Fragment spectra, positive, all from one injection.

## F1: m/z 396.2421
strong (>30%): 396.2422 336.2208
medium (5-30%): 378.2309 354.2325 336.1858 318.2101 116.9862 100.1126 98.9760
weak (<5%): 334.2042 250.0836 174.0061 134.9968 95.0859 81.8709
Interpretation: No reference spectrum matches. Formula candidates: C18H38NO6S+ (score 0.13, explains 65%). Mass differences fit C2H4O2 to 336.2208. By mass alone: 100.1126 C6H14N+. Collision energy 27.5.

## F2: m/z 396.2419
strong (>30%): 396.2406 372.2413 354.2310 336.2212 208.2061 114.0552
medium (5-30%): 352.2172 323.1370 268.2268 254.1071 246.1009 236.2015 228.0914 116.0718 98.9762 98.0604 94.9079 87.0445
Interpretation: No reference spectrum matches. Formula candidates: C18H38NO6S+ (score 0.09, explains 60%). Mass differences fit C2H2O to 354.2310, C2H4O2 to 336.2212. By mass alone: 114.0552 C5H8NO2+, 98.0604 C5H8NO+, 87.0445 C4H7O2+. Collision energy 27.5.

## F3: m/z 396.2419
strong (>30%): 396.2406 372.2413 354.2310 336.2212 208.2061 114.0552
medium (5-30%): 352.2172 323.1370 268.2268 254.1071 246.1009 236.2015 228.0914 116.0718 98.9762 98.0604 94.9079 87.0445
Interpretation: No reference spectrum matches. Formula candidates: C18H38NO6S+ (score 0.09, explains 60%). Mass differences fit C2H2O to 354.2310, C2H4O2 to 336.2212. By mass alone: 114.0552 C5H8NO2+, 98.0604 C5H8NO+, 87.0445 C4H7O2+. Collision energy 27.5.

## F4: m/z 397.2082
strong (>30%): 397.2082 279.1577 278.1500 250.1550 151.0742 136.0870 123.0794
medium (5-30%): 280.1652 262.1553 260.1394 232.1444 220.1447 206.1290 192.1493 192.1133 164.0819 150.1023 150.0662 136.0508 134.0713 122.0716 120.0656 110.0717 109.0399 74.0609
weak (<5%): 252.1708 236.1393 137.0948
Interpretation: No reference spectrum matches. Formula candidates: C18H29N4O6+ (score 0.23, explains 96%). By mass alone: 150.1023 C8H12N3+, 136.0870 C7H10N3+, 134.0713 C7H8N3+, 122.0716 C6H8N3+, 120.0656 C4H10NO3+, 110.0717 C5H8N3+, 109.0399 C5H5N2O+. Collision energy 27.5.

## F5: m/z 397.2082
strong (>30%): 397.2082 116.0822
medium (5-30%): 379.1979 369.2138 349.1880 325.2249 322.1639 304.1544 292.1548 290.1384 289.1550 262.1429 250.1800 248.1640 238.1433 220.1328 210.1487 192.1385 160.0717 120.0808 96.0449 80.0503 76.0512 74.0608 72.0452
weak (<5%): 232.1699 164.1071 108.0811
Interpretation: Likely formula C18H28N4O6 ([M+H]+, ion C18H29N4O6+). (p = 0.77). Collision energy 27.5.
Peak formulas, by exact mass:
m/z 72.0452 C3H6NO+
m/z 74.0608 C3H8NO+
m/z 80.0503 C5H6N+
m/z 96.0449 C5H6NO+
m/z 108.0811 C7H10N+
m/z 116.0822 C4H10N3O+
m/z 120.0808 C8H10N+
m/z 160.0717 C5H10N3O3+
m/z 164.1071 C10H14NO+
m/z 192.1385 C12H18NO+
m/z 210.1487 C12H20NO2+
m/z 220.1328 C13H18NO2+
m/z 232.1699 C15H22NO+
m/z 238.1433 C13H20NO3+
m/z 248.1640 C15H22NO2+
m/z 250.1800 C15H24NO2+
m/z 262.1429 C13H18N4O2+•
m/z 289.1550 C16H21N2O3+
m/z 290.1384 C16H20NO4+
m/z 292.1548 C16H22NO4+
m/z 304.1544 C17H22NO4+ (CH7N3O2 lost)
m/z 322.1639 C15H22N4O4+•
m/z 325.2249 C16H29N4O3+ (C2O3 lost)
m/z 349.1880 C17H25N4O4+ (CH4O2 lost)
m/z 369.2138 C17H29N4O5+ (CO lost)
m/z 379.1979 C18H27N4O5+ (H2O lost)
m/z 397.2082 C18H29N4O6+ precursor

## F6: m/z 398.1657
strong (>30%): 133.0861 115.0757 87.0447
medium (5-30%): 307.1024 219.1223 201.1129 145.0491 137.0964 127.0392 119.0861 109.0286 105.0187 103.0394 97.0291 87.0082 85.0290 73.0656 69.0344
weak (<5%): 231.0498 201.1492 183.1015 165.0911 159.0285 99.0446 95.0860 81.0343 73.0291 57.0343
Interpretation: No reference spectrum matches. Formula candidates: C15H28NO11+ (score 0.89, explains 84%). Under C15H28NO11+: fragments: 307.1024 C12H19O9+, 219.1223 C10H19O5+, 201.1129 C10H17O4+, 183.1015 C10H15O3+, 165.0911 C10H13O2+, 159.0285 C6H7O5+, 145.0491 C6H9O4+, 137.0964 C9H13O+, 133.0861 C6H13O3+, 127.0392 C6H7O3+, 119.0861 C9H11+, 115.0757 C6H11O2+, 109.0286 C6H5O2+, 105.0187 C3H5O4+, 103.0394 C4H7O3+, 97.0291 C5H5O2+, 87.0447 C4H7O2+, 87.0082 C3H3O3+, 85.0290 C4H5O2+, 81.0343 C5H5O+, 73.0656 C4H9O+, 69.0344 C4H5O+. Collision energy 27.5.

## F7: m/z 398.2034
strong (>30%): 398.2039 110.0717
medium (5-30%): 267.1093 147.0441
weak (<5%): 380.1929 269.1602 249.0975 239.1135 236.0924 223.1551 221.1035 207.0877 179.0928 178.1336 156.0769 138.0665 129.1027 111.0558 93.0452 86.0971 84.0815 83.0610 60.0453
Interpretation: Tentatively CC(C)CC(N)C(=O)NC(Cc1cnc[nH]1)C(=O)NC(CCC(=O)O)C(=O)O or a related isomer (C17H27N5O6, [M+H]+). (p = 0.51). Collision energy 27.5.
Peak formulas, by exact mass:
m/z 110.0717 C5H8N3+
m/z 147.0441 C9H7O2+
m/z 179.0928 C8H11N4O+
m/z 267.1093 C11H15N4O4+
m/z 398.2039 C17H28N5O6+ precursor
Ranked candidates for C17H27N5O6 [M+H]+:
CC(C)CC(N)C(=O)NC(CCC(=O)O)C(=O)NC(Cc1cnc[nH]1)C(=O)O (0.05)
CC(C)CC(N)C(=O)NC(Cc1cnc[nH]1)C(=O)NC(CCC(=O)O)C(=O)O (0.04)
CCC(C)C(NC(=O)C(N)Cc1cnc[nH]1)C(=O)NC(CCC(=O)O)C(=O)O (0.04)
none of these (0.87)

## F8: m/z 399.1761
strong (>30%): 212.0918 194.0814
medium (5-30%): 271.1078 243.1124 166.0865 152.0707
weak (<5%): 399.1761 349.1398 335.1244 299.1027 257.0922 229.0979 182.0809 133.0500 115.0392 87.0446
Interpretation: Likely formula C18H26N2O8 ([M+H]+, ion C18H27N2O8+). (p = 0.74). Collision energy 27.5.
Peak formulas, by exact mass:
m/z 152.0707 C8H10NO2+
m/z 166.0865 C9H12NO2+
m/z 194.0814 C10H12NO3+
m/z 212.0918 C10H14NO4+
m/z 271.1078 C15H15N2O3+
m/z 399.1761 C18H27N2O8+ precursor

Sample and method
Study organism: Astragalus membranaceus
Mass spectrometer: Q Exactive
Study: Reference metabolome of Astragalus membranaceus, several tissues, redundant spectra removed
